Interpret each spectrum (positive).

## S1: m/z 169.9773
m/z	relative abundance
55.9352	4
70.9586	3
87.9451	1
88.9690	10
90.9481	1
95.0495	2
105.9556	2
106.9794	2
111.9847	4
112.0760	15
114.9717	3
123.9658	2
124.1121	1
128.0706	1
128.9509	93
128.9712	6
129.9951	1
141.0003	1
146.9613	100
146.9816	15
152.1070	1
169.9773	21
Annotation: Reads as inorganic or metal-containing ion. tR 216 s.

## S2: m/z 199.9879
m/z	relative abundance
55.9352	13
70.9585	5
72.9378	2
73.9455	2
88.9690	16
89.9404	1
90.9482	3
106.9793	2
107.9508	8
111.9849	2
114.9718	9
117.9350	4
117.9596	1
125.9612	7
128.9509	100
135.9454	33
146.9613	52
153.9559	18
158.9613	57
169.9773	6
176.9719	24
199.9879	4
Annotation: Reads as inorganic or metal-containing ion. tR 218 s.

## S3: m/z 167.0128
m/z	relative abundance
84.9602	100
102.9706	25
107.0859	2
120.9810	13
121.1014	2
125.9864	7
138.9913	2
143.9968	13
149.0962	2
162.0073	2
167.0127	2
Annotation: Reads as inorganic or metal-containing ion. tR 205 s.

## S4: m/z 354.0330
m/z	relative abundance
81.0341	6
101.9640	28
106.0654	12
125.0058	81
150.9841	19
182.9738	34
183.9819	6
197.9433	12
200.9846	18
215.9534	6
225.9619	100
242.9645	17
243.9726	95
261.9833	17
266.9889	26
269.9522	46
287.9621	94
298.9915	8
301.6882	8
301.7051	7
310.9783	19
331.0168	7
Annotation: Reads as inorganic or metal-containing ion. tR 201 s.

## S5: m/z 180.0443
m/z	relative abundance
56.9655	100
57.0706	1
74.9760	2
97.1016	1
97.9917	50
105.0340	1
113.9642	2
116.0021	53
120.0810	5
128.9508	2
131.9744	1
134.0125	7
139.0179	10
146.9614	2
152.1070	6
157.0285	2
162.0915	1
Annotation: Reads as calcium adduct ion (CaC6H10N3O+). tR 203 s.

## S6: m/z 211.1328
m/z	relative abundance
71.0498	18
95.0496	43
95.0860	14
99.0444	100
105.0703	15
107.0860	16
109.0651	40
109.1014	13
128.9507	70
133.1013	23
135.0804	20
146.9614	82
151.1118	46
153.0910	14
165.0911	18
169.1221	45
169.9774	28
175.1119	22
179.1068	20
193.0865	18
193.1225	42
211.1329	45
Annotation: Ion C12H19O3+, likely [M+H]+ of C12H18O3; structure open. tR 204 s.

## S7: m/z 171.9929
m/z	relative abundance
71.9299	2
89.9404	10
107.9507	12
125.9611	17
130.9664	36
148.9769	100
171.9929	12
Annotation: Reads as inorganic or metal-containing ion. tR 202 s.

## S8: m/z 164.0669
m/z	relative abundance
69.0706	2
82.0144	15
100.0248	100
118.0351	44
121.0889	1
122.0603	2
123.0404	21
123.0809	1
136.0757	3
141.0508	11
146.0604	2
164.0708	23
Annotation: Reads as magnesium adduct ion (MgC6H10N3O+). tR 213 s.

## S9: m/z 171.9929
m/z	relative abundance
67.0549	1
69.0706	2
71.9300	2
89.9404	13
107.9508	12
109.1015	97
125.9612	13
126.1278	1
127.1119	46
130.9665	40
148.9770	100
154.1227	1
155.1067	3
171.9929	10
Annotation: Reads as inorganic or metal-containing ion. tR 217 s.

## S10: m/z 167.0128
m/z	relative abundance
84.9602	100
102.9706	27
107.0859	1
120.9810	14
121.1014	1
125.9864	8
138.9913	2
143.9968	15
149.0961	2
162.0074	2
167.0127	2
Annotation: Reads as inorganic or metal-containing ion. tR 212 s.

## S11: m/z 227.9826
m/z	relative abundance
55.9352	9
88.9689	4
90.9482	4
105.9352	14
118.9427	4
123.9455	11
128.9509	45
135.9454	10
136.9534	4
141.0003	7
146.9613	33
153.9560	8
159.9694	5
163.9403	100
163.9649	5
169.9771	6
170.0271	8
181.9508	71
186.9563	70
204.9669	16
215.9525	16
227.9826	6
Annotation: Reads as inorganic or metal-containing ion. tR 207 s.

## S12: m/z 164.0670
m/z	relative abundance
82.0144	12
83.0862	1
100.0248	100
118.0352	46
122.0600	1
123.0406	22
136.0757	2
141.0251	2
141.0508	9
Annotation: Reads as magnesium adduct ion (MgC6H10N3O+). tR 200 s.

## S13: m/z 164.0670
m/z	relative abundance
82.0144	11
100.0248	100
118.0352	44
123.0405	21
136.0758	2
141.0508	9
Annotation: Reads as magnesium adduct ion (MgC6H10N3O+). tR 219 s.

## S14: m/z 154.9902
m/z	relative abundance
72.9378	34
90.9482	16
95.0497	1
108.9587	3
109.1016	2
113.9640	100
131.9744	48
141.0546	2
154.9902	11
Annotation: Reads as inorganic or metal-containing ion. tR 202 s.

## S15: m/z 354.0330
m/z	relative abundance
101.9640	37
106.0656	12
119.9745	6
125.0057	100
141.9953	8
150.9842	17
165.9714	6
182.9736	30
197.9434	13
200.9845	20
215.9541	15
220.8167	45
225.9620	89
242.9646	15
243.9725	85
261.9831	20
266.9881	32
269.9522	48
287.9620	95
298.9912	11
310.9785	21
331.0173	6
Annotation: Reads as inorganic or metal-containing ion. tR 214 s.

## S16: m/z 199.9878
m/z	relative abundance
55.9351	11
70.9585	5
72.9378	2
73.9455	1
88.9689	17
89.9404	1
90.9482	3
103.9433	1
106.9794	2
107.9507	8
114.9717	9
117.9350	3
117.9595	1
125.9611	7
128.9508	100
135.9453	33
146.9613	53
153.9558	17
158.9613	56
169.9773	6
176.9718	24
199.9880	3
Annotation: Reads as inorganic or metal-containing ion. tR 205 s.

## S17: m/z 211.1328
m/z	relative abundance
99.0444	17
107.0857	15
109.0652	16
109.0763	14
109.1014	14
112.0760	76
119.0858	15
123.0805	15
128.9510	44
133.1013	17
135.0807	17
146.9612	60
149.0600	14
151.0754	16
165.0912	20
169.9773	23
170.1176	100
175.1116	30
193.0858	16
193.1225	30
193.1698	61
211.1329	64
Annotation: Ion C12H19O3+, likely [M+H]+ of C12H18O3; structure open. tR 210 s.

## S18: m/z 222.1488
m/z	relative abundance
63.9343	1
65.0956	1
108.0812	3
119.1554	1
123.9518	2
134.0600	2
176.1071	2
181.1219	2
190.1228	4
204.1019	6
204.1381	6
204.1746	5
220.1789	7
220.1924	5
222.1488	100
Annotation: Fragment formulas: 204.1381 C13H18NO+, 190.1228 C12H16NO+, 181.1219 C11H17O2+, 176.1071 C11H14NO+, 134.0600 C8H8NO+, 108.0812 C7H10N+. Tentative composition C13H20NO2+. tR 209 s.

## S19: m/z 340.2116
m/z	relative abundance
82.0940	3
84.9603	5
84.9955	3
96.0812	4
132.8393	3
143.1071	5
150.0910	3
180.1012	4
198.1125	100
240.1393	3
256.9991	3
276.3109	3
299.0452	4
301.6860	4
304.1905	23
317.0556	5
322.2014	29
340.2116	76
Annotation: Ion C18H30NO5+, likely [M+H]+ of C18H29NO5; structure open. tR 202 s.

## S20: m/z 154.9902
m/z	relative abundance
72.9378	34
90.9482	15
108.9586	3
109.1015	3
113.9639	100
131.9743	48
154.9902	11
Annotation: Reads as inorganic or metal-containing ion. tR 215 s.

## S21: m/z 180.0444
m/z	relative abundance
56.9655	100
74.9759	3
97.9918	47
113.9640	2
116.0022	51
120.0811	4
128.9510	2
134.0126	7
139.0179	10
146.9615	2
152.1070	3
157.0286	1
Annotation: Reads as calcium adduct ion (CaC6H10N3O+). tR 209 s.

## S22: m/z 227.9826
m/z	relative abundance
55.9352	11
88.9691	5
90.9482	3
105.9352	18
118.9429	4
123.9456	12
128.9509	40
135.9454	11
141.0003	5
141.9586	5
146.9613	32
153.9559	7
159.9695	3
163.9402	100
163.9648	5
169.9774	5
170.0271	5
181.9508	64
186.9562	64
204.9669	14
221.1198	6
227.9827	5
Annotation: Reads as inorganic or metal-containing ion. tR 201 s.

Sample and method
Species named by the depositors: Synechococcus and Environmental
MS platform: Q-Exactive HF
Preparation in this study: DOM extracted on PPL solid phase; LC-MS/MS on Q-Exactive HF in positive mode, data-dependent MS2.
Method: Q-Exactive HF, positive mode, MS2
Study: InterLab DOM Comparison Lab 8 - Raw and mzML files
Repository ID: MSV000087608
